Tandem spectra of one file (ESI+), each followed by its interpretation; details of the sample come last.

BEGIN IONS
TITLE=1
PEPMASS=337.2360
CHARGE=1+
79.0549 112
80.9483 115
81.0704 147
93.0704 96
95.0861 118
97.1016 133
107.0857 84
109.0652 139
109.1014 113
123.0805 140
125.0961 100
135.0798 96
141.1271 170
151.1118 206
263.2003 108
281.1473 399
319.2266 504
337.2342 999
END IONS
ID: Mass differences fit H2O to 319.2266. Fragments with one fitting formula: 151.1118 C10H15O+, 141.1271 C9H17O+, 125.0961 C8H13O+, 123.0805 C8H11O+, 109.1014 C8H13+, 109.0652 C7H9O+, 107.0857 C8H11+, 97.1016 C7H13+, 95.0861 C7H11+, 93.0704 C7H9+, 81.0704 C6H9+. No formula scored well. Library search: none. RT 9.1 min.

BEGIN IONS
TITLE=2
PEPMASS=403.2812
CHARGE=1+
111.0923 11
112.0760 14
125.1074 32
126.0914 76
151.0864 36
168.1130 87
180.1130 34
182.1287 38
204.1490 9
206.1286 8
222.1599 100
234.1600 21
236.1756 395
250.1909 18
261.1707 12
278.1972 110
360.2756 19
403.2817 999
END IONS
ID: Fragments with one fitting formula: 168.1130 C8H14N3O+, 151.0864 C8H11N2O+, 126.0914 C7H12NO+, 125.1074 C7H13N2+. Tentative formulas, best first: C21H35N6O2+ (97% of fragment height). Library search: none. RT 8.8 min.

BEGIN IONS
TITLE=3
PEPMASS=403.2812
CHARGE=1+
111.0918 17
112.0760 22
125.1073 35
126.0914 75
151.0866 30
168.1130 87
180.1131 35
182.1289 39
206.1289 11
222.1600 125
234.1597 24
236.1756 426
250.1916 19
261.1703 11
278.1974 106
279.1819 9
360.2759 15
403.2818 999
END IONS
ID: Fragments with one fitting formula: 168.1130 C8H14N3O+, 151.0866 C8H11N2O+, 126.0914 C7H12NO+, 125.1073 C7H13N2+, 112.0760 C6H10NO+. Tentative formulas, best first: C21H35N6O2+ (95% of fragment height). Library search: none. RT 9.2 min.

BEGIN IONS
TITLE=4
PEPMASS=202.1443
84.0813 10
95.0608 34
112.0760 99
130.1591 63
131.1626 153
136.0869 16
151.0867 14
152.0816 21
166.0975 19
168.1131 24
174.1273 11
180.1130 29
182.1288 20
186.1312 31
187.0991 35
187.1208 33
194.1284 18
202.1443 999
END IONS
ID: Tentative composition C10H20NO3+. RT 8.8 min.

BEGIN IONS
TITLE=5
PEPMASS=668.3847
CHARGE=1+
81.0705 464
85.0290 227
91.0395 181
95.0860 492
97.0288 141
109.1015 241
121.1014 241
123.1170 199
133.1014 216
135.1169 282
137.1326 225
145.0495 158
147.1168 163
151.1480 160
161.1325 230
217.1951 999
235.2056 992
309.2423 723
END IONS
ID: Tentative composition C31H58NO14+. RT 9.2 min.
Peak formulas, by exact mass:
m/z 309.2423 C19H33O3+
m/z 235.2056 C16H27O+
m/z 217.1951 C16H25+
m/z 161.1325 C12H17+
m/z 151.1480 C11H19+
m/z 147.1168 C11H15+
m/z 145.0495 C6H9O4+
m/z 137.1326 C10H17+
m/z 135.1169 C10H15+
m/z 133.1014 C10H13+
m/z 123.1170 C9H15+
m/z 121.1014 C9H13+
m/z 109.1015 C8H13+
m/z 97.0288 C5H5O2+
m/z 95.0860 C7H11+
m/z 91.0395 C3H7O3+
m/z 85.0290 C4H5O2+
m/z 81.0705 C6H9+

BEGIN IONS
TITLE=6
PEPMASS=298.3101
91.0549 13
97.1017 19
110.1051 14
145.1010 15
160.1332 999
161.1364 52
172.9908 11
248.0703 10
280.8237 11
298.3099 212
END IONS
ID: Tentative composition C19H40NO+. This scan alone may not settle the call. Much of the strong signal is not assigned to this ion. RT 8.8 min.

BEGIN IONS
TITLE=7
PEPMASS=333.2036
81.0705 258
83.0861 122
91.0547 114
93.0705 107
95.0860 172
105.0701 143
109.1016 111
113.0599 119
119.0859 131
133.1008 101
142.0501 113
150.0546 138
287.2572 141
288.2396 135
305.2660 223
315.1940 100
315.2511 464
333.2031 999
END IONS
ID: Tentative composition C18H30NaO4+. This ion alone may not settle the call. Confidence 0.62. RT 9.2 min.
Peak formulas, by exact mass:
m/z 333.2031 C18H30NaO4+ (precursor)
m/z 315.1940 C18H28NaO3+ (H2O lost)
m/z 133.1008 C10H13+
m/z 119.0859 C9H11+
m/z 113.0599 C6H9O2+
m/z 109.1016 C8H13+
m/z 105.0701 C8H9+
m/z 95.0860 C7H11+
m/z 93.0705 C7H9+
m/z 91.0547 C7H7+
m/z 83.0861 C6H11+
m/z 81.0705 C6H9+

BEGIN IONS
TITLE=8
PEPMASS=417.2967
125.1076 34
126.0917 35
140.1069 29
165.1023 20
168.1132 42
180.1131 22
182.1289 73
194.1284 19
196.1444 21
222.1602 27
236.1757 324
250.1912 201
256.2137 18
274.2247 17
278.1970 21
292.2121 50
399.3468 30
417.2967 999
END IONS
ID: Fragments with one fitting formula: 168.1132 C8H14N3O+, 165.1023 C9H13N2O+, 140.1069 C8H14NO+, 126.0917 C7H12NO+, 125.1076 C7H13N2+. No formula scored well. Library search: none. RT 8.8 min.

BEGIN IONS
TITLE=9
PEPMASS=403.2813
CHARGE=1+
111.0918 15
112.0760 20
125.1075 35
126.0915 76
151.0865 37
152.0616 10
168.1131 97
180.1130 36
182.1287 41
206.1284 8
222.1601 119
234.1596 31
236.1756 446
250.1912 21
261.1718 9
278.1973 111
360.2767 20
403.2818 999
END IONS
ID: Fragments with one fitting formula: 168.1131 C8H14N3O+, 151.0865 C8H11N2O+, 126.0915 C7H12NO+, 125.1075 C7H13N2+. Tentative formulas, best first: C21H35N6O2+ (93% of fragment height). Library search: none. RT 9.1 min.

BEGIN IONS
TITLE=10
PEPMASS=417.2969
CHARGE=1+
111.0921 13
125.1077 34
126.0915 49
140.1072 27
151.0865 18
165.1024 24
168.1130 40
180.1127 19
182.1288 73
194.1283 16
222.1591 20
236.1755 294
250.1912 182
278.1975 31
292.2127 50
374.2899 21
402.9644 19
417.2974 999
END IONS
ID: Fragments with one fitting formula: 168.1130 C8H14N3O+, 165.1024 C9H13N2O+, 151.0865 C8H11N2O+, 140.1072 C8H14NO+, 126.0915 C7H12NO+, 125.1077 C7H13N2+. Tentative formulas, best first: C22H37N6O2+ (89% of fragment height). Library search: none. RT 9.1 min.

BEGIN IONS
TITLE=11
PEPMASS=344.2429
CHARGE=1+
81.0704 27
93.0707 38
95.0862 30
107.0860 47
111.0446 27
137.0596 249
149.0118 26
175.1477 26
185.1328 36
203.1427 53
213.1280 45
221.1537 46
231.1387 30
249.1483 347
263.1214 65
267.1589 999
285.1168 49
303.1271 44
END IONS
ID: Likely formula C18H30O5 ([M+NH4]+, ion C18H34NO5+). Confidence 0.84. RT 9.1 min.
Peak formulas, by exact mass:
m/z 267.1589 C15H23O4+ (C3H11NO lost)
m/z 249.1483 C15H21O3+ (C3H13NO2 lost)
m/z 213.1280 C15H17O+
m/z 137.0596 C8H9O2+
m/z 107.0860 C8H11+

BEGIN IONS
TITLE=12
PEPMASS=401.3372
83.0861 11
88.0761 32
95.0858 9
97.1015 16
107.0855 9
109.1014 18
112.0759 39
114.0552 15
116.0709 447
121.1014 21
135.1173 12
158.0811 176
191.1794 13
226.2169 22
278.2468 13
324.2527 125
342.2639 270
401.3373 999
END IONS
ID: Tentative composition C22H45N2O4+. This scan alone may not settle the call. Confidence 0.88. RT 8.7 min.
Peak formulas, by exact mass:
m/z 401.3373 C22H45N2O4+ (precursor)
m/z 342.2639 C19H36NO4+ (C3H9N lost)
m/z 226.2169 C14H28NO+
m/z 158.0811 C7H12NO3+
m/z 121.1014 C9H13+
m/z 116.0709 C5H10NO2+
m/z 112.0759 C6H10NO+
m/z 109.1014 C8H13+
m/z 88.0761 C4H10NO+

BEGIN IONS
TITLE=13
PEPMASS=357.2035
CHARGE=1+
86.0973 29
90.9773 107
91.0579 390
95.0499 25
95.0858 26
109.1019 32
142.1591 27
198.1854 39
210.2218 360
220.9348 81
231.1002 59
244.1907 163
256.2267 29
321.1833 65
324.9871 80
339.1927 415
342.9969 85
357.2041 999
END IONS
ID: Likely formula C20H30O4 ([M+Na]+, ion C20H30NaO4+). RT 8.7 min.

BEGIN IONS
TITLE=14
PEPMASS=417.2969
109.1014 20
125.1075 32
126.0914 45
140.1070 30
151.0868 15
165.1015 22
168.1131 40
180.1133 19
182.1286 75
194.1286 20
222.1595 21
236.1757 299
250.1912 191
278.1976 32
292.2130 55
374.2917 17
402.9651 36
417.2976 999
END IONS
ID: Fragments with one fitting formula: 168.1131 C8H14N3O+, 151.0868 C8H11N2O+, 140.1070 C8H14NO+, 126.0914 C7H12NO+, 125.1075 C7H13N2+, 109.1014 C8H13+. Tentative formulas, best first: C22H37N6O2+ (95% of fragment height). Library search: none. RT 9.0 min.

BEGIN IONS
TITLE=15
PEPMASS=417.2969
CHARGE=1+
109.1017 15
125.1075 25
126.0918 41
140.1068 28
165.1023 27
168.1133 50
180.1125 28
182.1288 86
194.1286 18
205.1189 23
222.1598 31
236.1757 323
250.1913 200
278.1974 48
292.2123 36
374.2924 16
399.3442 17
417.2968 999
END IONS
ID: Fragments with one fitting formula: 168.1133 C8H14N3O+, 165.1023 C9H13N2O+, 140.1068 C8H14NO+, 126.0918 C7H12NO+, 125.1075 C7H13N2+. Tentative formulas, best first: C22H37N6O2+ (88% of fragment height). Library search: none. RT 8.9 min.

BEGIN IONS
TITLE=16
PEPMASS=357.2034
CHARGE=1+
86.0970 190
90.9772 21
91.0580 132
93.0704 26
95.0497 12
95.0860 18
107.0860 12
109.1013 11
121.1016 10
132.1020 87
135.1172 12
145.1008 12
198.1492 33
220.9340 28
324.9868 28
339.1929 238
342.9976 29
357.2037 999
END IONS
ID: Mass differences fit H2O to 339.1929. Fragments with one fitting formula: 135.1172 C10H15+, 132.1020 C6H14NO2+, 95.0860 C7H11+, 95.0497 C6H7O+, 93.0704 C7H9+, 86.0970 C5H12N+. Often a marker: 86.0970 (leucine or isoleucine immonium); isomers are possible. No formula scored well. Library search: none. RT 9.2 min.

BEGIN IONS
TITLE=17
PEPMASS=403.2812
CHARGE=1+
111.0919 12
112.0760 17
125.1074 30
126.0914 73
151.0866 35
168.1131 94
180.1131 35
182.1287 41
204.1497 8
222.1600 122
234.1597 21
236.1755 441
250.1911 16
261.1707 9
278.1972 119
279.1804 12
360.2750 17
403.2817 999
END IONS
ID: Fragments with one fitting formula: 168.1131 C8H14N3O+, 151.0866 C8H11N2O+, 126.0914 C7H12NO+, 125.1074 C7H13N2+. Tentative formulas, best first: C21H35N6O2+ (94% of fragment height). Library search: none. RT 9.0 min.

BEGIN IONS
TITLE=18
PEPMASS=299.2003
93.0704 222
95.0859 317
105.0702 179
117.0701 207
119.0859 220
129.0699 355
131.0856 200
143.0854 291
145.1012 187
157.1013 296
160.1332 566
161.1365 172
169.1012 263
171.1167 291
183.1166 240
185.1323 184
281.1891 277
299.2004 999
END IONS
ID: Ion formula C20H27O2+; adduct and structure open. Confidence 1.00. RT 8.9 min.
Peak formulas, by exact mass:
m/z 299.2004 C20H27O2+ (precursor)
m/z 185.1323 C14H17+
m/z 183.1166 C14H15+
m/z 171.1167 C13H15+
m/z 169.1012 C13H13+
m/z 157.1013 C12H13+
m/z 145.1012 C11H13+
m/z 143.0854 C11H11+
m/z 131.0856 C10H11+
m/z 129.0699 C10H9+
m/z 119.0859 C9H11+
m/z 117.0701 C9H9+
m/z 105.0702 C8H9+
m/z 95.0859 C7H11+
m/z 93.0704 C7H9+

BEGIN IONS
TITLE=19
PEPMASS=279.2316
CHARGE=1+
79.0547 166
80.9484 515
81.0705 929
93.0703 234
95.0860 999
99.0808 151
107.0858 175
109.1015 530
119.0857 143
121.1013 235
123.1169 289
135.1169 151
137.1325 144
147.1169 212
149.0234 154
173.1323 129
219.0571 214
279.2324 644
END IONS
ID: Probably FA 18:3, C18H30O2, as [M+H]+. Confidence 0.81. RT 9.1 min.
Peak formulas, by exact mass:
m/z 279.2324 C18H31O2+ (precursor)
m/z 147.1169 C11H15+
m/z 137.1325 C10H17+
m/z 135.1169 C10H15+
m/z 123.1169 C9H15+
m/z 121.1013 C9H13+
m/z 119.0857 C9H11+
m/z 109.1015 C8H13+
m/z 107.0858 C8H11+
m/z 99.0808 C6H11O+
m/z 95.0860 C7H11+
m/z 93.0703 C7H9+
m/z 81.0705 C6H9+
m/z 79.0547 C6H7+

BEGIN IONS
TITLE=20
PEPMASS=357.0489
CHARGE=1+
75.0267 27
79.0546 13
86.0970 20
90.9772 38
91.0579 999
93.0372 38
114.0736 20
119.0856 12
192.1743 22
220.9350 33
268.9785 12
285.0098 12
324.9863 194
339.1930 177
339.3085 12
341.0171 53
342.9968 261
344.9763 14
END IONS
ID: Tentative formulas, best first: C15H18ClN2O2S2+ (38% of fragment height). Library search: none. RT 9.1 min.

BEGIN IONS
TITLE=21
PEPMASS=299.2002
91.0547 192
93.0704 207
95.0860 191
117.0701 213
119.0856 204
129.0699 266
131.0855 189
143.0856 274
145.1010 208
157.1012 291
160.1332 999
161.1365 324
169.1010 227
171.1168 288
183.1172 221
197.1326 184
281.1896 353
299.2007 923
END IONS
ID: Ion formula C20H27O2+; adduct and structure open. Confidence 1.00. RT 9.2 min.
Peak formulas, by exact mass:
m/z 299.2007 C20H27O2+ (precursor)
m/z 281.1896 C20H25O+ (H2O lost)
m/z 197.1326 C15H17+
m/z 183.1172 C14H15+
m/z 171.1168 C13H15+
m/z 169.1010 C13H13+
m/z 157.1012 C12H13+
m/z 145.1010 C11H13+
m/z 143.0856 C11H11+
m/z 131.0855 C10H11+
m/z 129.0699 C10H9+
m/z 119.0856 C9H11+
m/z 117.0701 C9H9+
m/z 95.0860 C7H11+
m/z 93.0704 C7H9+
m/z 91.0547 C7H7+

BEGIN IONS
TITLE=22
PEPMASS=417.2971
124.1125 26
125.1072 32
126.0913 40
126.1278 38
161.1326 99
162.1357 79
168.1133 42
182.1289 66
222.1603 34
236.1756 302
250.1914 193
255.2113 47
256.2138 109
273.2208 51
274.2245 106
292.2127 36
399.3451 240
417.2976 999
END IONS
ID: Fragments with one fitting formula: 168.1133 C8H14N3O+, 161.1326 C12H17+, 126.1278 C8H16N+, 126.0913 C7H12NO+, 125.1072 C7H13N2+, 124.1125 C8H14N+. No formula scored well. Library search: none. RT 8.7 min.

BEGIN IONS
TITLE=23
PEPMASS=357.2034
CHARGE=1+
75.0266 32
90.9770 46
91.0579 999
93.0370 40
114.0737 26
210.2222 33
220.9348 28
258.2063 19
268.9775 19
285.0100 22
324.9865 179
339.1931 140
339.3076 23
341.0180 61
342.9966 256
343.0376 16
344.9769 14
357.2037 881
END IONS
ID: Tentative composition C20H30NaO4+. This scan alone may not settle the call. Much of the strong signal is not assigned to this ion. RT 9.0 min.

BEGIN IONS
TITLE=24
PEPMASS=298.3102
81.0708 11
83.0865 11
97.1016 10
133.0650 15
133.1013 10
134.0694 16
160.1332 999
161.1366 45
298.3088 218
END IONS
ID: Tentative composition C19H40NO+. This scan alone may not settle the call. Much of the strong signal is not assigned to this ion. RT 9.0 min.

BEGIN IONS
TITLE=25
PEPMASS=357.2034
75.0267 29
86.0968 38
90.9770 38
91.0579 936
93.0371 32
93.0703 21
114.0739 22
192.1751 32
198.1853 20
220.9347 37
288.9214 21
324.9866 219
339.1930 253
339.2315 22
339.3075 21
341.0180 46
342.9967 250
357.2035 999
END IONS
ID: Tentative composition C20H30NaO4+. This scan alone may not settle the call. Much of the strong signal is not assigned to this ion. RT 9.1 min.

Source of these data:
Source given for the study: environmental samples
MS platform: Q Exactive
Preparation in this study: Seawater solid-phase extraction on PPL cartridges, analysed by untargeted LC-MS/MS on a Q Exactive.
Material: coastal sea water DOM
Extract: PPL solid-phase extraction
Data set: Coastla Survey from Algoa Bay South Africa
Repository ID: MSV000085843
